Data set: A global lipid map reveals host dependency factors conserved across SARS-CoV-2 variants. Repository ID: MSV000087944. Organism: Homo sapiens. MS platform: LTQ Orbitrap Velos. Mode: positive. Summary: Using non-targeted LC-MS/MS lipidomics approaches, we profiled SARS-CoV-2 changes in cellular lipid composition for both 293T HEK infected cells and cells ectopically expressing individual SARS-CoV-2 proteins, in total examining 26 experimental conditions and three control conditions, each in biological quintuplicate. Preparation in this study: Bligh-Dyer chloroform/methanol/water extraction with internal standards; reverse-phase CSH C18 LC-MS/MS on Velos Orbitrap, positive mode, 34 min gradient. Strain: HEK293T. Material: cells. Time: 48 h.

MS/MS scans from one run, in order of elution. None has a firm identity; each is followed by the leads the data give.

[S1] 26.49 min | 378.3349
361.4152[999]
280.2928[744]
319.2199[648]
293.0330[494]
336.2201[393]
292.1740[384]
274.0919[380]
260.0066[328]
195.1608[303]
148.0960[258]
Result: Ion formula C22H45NNaO2+; adduct and structure open. This ion alone may not settle the call. Much of the strong signal is not assigned to this ion.

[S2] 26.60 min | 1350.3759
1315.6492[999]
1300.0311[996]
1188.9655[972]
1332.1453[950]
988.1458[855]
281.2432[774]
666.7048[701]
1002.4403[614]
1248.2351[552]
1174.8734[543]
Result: Reads as siloxane background ion. This scan alone may not settle the call. Confidence 0.93.

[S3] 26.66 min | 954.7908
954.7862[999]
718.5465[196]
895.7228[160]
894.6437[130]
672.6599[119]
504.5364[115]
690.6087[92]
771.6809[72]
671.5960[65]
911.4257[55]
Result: Best ion formula, uncertain: C56H109NO8P+. This ion alone may not settle the call.

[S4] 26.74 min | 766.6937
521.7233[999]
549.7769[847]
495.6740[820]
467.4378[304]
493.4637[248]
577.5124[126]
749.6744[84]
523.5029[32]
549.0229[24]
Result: Best ion formula, uncertain: C47H92NO6+. Much of the strong signal is not assigned to this ion.

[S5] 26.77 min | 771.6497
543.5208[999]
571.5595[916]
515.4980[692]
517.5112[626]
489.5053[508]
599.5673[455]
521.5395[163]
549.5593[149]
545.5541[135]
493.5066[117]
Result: Best ion formula, uncertain: C47H88NaO6+. This ion alone may not settle the call.

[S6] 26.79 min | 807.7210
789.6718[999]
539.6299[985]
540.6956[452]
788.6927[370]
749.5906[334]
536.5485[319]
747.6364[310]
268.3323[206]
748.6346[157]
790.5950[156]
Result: Best ion formula, uncertain: C49H95N2O6+. This ion alone may not settle the call.

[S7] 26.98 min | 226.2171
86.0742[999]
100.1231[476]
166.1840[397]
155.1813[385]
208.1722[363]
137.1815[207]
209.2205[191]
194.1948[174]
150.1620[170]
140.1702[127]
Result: Best ion formula, uncertain: C14H28NO+. This scan alone may not settle the call. Much of the strong signal is not assigned to this ion.

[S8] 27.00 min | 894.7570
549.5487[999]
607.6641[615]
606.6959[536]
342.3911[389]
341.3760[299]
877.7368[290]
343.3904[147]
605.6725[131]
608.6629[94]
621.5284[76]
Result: Best ion formula, uncertain: C57H100NO6+.

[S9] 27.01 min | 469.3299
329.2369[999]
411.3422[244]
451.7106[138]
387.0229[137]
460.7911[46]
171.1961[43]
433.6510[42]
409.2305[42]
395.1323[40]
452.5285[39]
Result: Best ion formula, uncertain: C28H46NaO4+. This scan alone may not settle the call. Much of the strong signal is not assigned to this ion.

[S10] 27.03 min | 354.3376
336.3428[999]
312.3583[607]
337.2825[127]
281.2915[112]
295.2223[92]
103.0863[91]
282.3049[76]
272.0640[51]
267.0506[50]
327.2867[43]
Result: Best ion formula, uncertain: C22H44NO2+. Much of the strong signal is not assigned to this ion.

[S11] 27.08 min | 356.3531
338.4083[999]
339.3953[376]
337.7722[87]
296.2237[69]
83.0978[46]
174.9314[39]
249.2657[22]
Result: Ion formula C22H46NO2+; adduct and structure open. Much of the strong signal is not assigned to this ion.

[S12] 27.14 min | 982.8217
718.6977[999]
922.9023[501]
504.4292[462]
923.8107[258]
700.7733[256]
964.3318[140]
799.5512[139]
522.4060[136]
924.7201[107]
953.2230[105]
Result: Ion formula C58H113NO8P+; adduct and structure open. This ion alone may not settle the call.

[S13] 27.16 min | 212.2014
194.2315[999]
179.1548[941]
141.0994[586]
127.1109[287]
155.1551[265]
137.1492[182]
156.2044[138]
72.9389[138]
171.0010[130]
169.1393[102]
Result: Best ion formula, uncertain: C13H26NO+. Much of the strong signal is not assigned to this ion.

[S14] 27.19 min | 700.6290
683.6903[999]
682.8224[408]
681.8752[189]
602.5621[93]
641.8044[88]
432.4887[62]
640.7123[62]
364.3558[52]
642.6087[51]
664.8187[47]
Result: Best ion formula, uncertain: C42H86NO4S+. This scan alone may not settle the call. Much of the strong signal is not assigned to this ion.

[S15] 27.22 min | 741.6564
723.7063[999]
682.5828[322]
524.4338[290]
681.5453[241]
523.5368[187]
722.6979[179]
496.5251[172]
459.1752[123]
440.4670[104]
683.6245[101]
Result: Best ion formula, uncertain: C44H89N2O4S+. This ion alone may not settle the call.

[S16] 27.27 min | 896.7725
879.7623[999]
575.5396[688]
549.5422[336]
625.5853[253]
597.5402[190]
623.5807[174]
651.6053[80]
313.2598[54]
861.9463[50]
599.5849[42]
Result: Ion formula C57H102NO6+; adduct and structure open.

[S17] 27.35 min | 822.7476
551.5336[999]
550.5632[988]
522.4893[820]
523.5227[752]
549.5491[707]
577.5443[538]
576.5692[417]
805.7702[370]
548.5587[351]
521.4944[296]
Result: Best ion formula, uncertain: C51H98NO6+. The selected precursor is its M+2 isotope peak.

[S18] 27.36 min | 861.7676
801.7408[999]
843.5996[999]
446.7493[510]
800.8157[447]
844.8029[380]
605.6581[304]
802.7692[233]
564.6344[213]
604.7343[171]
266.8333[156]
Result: Best ion formula, uncertain: C53H101N2O6+. This ion alone may not settle the call.

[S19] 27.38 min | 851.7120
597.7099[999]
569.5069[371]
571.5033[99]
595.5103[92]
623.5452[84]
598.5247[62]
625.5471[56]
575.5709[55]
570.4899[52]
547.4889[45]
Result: Ion formula C53H96NaO6+; adduct and structure open. This scan alone may not settle the call.

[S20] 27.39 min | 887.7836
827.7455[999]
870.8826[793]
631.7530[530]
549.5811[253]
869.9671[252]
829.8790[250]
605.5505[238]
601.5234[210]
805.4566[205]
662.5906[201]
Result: Best ion formula, uncertain: C55H103N2O6+. This ion alone may not settle the call.

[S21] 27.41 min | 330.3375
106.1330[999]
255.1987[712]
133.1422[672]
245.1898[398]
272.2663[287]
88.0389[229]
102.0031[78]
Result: Best ion formula, uncertain: C20H44NO2+. Much of the strong signal is not assigned to this ion.

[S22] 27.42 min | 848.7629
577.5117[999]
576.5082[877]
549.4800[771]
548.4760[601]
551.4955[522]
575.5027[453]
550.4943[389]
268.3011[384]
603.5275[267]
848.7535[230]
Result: Best ion formula, uncertain: C53H100NO6+. The selected precursor is its M+2 isotope peak.

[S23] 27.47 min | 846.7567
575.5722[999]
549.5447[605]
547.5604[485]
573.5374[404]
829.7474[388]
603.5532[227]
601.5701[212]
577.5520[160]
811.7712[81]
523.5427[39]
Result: Best ion formula, uncertain: C53H100NO6+.

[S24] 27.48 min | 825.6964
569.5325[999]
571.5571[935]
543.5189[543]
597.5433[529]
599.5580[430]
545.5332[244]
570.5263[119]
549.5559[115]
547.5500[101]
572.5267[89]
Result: Ion formula C51H94NaO6+; adduct and structure open. This scan alone may not settle the call.

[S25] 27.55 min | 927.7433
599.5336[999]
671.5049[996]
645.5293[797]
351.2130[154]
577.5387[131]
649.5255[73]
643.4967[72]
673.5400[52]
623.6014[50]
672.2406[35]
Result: Ion formula C59H100NaO6+; adduct and structure open. This scan alone may not settle the call.

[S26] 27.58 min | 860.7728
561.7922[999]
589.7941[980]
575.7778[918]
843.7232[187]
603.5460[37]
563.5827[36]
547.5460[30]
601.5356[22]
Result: Best ion formula, uncertain: C54H102NO6+. This scan alone may not settle the call. Much of the strong signal is not assigned to this ion.

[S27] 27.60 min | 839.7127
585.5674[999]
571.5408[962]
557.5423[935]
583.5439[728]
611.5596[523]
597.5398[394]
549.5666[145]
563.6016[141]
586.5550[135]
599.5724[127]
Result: Ion formula C52H96NaO6+; adduct and structure open. This ion alone may not settle the call.

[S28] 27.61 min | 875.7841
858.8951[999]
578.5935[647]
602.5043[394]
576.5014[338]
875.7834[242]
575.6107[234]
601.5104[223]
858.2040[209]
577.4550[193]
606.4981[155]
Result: Best ion formula, uncertain: C54H103N2O6+. This scan alone may not settle the call.

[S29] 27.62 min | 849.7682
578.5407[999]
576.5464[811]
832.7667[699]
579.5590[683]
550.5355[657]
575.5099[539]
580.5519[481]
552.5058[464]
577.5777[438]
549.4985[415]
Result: Best ion formula, uncertain: C52H101N2O6+. This ion alone may not settle the call.

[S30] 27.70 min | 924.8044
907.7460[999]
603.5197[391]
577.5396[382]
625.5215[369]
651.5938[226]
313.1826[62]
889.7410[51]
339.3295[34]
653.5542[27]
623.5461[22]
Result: Ion formula C59H106NO6+; adduct and structure open.

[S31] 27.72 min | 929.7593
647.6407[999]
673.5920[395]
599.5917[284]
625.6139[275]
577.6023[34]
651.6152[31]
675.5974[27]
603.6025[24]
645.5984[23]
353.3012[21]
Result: Ion formula C59H102NaO6+; adduct and structure open. This scan alone may not settle the call.

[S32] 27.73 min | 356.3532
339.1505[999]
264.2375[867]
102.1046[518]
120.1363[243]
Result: Ion formula C22H46NO2+; adduct and structure open. Much of the strong signal is not assigned to this ion.

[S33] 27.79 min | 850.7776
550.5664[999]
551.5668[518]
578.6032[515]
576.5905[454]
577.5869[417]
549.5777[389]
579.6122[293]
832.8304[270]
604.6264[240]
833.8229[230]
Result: Best ion formula, uncertain: C53H102NO6+. The selected precursor is its M+2 isotope peak.

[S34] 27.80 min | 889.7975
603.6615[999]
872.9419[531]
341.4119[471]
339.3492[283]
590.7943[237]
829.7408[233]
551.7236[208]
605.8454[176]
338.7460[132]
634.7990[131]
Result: Best ion formula, uncertain: C55H105N2O6+. This ion alone may not settle the call.
